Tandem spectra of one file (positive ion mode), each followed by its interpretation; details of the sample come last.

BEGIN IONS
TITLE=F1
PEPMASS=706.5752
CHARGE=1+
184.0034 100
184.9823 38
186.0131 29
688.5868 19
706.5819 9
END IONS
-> The ion is C39H81NO7P+. A better scan would help confirm this. Observed at 50.9 min.

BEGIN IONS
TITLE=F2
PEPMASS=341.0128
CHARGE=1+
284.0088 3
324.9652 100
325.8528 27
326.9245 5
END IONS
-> Reads as inorganic or metal-containing ion. (p = 0.65). Observed at 55.8 min.

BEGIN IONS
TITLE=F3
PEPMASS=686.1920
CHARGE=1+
340.9929 10
342.0036 6
342.9888 9
355.0533 12
356.0428 8
357.0791 16
429.0925 52 C17H19NO12+•
430.0958 40
431.0593 100 C20H15O11+
447.1907 3
END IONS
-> Ion formula probably C29H36NO18+. A better scan would help confirm this. (p = 0.79). Observed at 61.4 min.

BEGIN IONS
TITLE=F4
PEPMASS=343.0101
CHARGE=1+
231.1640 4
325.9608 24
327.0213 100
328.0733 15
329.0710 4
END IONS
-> Reads as inorganic or metal-containing ion. A better scan would help confirm this. (p = 0.78). Observed at 50.7 min.

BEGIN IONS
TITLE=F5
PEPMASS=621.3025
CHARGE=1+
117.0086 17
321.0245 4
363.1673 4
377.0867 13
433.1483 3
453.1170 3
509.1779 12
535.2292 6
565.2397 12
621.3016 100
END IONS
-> Losses from the precursor: C4H8 to 565.2397. No formula scored well. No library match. Observed at 40.2 min.

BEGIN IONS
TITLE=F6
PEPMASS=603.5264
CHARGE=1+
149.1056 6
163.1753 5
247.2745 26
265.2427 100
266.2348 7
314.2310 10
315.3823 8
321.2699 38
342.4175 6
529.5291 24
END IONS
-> Ion formula probably C39H69O4+. The selected precursor is its M+2 isotope peak. Observed at 49.2 min.

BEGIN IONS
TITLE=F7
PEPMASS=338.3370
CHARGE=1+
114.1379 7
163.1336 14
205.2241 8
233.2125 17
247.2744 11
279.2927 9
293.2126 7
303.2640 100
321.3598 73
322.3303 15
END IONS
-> Losses from the precursor: C3H9NO2 to 247.2744. No formula scored well. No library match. Observed at 38.2 min.

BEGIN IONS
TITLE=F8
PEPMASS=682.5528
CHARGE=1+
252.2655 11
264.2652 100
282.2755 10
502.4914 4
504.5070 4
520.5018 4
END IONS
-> Reads as inorganic or metal-containing ion. A better scan would help confirm this. (p = 0.78). Observed at 52.5 min.

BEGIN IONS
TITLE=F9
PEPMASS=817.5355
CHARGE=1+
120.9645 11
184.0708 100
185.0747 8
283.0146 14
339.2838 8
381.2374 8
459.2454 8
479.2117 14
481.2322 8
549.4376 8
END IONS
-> Ion formula probably C42H78N2O11P+. A better scan would help confirm this. Observed at 39.8 min.

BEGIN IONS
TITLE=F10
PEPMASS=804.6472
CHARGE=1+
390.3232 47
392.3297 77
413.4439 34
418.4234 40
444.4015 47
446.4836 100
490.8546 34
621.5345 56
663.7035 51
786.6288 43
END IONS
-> Ion formula probably C45H91NO8P+. A better scan would help confirm this. Observed at 59.7 min.

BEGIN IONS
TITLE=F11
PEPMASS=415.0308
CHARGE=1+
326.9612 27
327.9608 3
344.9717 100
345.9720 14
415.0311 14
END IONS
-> Reads as inorganic or metal-containing ion. (p = 0.80). Observed at 55.7 min.

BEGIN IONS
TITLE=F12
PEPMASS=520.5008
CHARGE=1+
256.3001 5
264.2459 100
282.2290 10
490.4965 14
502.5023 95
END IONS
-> Tentatively the lipid Cer 34:2;O2 (C34H65NO3, [M+H-H2O]+). The selected precursor is its M+2 isotope peak. (p = 0.54). Observed at 51.0 min.

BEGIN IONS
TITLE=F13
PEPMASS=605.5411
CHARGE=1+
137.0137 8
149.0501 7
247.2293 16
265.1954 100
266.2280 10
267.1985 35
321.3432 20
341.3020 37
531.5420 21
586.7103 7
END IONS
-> Ion formula probably C39H71O4+. The selected precursor is its M+2 isotope peak. Observed at 60.1 min.

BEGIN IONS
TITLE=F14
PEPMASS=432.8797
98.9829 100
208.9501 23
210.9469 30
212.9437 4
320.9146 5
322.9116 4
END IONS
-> Reads as inorganic or metal-containing ion. (p = 0.80). Observed at 37.2 min.

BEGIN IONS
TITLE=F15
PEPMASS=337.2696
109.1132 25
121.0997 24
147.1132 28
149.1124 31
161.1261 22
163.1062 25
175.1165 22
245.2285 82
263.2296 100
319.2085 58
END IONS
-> No formula scored well. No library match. Observed at 44.0 min.

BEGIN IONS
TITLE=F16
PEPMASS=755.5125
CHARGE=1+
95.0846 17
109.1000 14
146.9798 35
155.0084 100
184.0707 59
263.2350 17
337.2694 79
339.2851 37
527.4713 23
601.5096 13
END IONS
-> Low-mass fragments fit 95.0846 C7H11+. No formula scored well. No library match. Observed at 44.1 min.

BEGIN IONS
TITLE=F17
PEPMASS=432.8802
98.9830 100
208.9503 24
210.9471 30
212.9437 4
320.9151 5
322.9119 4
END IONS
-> Reads as inorganic or metal-containing ion. (p = 0.80). Observed at 39.4 min.

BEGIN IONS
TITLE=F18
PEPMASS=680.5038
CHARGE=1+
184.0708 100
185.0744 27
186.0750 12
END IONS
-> Reads as inorganic or metal-containing ion. A better scan would help confirm this. (p = 0.66). Observed at 46.6 min.

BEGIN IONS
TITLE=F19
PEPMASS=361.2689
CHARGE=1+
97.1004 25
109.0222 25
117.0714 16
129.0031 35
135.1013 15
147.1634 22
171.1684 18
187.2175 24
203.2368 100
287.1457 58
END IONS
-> Low-mass fragments fit 135.1013 C6H15O3+, 97.1004 C7H13+. No formula scored well. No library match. Observed at 61.5 min.

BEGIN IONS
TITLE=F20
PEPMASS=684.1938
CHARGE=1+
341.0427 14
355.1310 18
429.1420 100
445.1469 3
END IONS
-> Reads as siloxane background ion. A better scan would help confirm this. (p = 0.93). Observed at 61.4 min.

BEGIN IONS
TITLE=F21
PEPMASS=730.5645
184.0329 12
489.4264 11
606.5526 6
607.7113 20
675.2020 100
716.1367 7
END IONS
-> Ion formula probably C41H79NO7P+. The selected precursor is its M+2 isotope peak. Observed at 60.3 min.

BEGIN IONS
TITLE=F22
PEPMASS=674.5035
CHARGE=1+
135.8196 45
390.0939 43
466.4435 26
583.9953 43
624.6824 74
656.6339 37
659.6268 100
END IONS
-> Reads as inorganic or metal-containing ion. (p = 0.65). Observed at 55.1 min.

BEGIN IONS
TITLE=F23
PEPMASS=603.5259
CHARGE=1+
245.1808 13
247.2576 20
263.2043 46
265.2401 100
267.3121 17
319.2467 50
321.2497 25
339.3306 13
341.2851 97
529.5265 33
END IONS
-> Losses from the precursor: C2H2O3 to 529.5265. No formula scored well. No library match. Observed at 52.3 min.

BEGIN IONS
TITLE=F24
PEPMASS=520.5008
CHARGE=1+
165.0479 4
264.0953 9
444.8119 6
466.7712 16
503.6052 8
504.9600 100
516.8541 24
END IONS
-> Reads as inorganic or metal-containing ion. (p = 0.65). Observed at 56.1 min.

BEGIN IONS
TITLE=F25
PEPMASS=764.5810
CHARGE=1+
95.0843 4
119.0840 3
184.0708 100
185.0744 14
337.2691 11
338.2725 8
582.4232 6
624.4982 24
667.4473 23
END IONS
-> Ion formula probably C41H83NO9P+. A better scan would help confirm this. Observed at 51.6 min.

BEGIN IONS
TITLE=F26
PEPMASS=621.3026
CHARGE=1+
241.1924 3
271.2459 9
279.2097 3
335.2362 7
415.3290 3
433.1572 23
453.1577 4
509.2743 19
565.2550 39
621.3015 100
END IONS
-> Ranked ion formulas (unconfirmed): C32H49N2O6S2+ 0.10. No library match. Observed at 44.6 min.

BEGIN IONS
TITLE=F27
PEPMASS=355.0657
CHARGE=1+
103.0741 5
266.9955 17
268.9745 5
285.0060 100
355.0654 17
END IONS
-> Reads as siloxane background ion. (p = 0.95). Observed at 41.2 min.

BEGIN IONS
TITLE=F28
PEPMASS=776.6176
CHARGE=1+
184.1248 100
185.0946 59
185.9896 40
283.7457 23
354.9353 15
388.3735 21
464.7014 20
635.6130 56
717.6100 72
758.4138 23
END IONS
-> The ion is C43H87NO8P+. A better scan would help confirm this. Observed at 54.9 min.

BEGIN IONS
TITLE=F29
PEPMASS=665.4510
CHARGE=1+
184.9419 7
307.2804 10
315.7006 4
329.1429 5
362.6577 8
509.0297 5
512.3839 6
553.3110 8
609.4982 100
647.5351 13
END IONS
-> Ion formula probably C42H64O4P+. The selected precursor is its M+2 isotope peak. Observed at 59.0 min.

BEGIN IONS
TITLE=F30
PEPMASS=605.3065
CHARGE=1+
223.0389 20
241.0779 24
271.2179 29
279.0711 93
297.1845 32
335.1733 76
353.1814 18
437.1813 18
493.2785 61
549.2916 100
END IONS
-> Ranked ion formulas (unconfirmed): C31H45N2O10+ 0.10. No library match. Observed at 57.9 min.

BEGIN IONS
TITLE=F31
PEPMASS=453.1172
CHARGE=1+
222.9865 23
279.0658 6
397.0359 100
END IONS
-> Ion formula probably C22H22NaO9+. A better scan would help confirm this. Some main peaks are unassigned, so the spectrum may be mixed. Observed at 37.9 min.

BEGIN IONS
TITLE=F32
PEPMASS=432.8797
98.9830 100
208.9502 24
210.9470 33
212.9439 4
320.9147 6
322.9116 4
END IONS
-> Reads as inorganic or metal-containing ion. (p = 0.80). Observed at 36.1 min.

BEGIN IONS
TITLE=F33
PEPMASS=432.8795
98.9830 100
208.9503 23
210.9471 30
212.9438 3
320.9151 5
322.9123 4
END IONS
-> Reads as inorganic or metal-containing ion. (p = 0.80). Observed at 40.5 min.

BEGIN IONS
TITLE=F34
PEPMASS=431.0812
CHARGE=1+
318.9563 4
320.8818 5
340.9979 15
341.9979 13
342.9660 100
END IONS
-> Reads as inorganic or metal-containing ion. A better scan would help confirm this. (p = 0.78). Observed at 50.7 min.

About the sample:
Sample origin: Homo sapiens
Instrument: LTQ Orbitrap Velos
Time: 48 h
Treatment: mock infection
Method: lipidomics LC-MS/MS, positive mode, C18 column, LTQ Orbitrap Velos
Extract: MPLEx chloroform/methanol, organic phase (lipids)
Strain: Calu-3
Material: cultured lung cells, lipid extract
Study: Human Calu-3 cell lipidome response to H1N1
Tags: omics, lipidomics, H7N9
Accession: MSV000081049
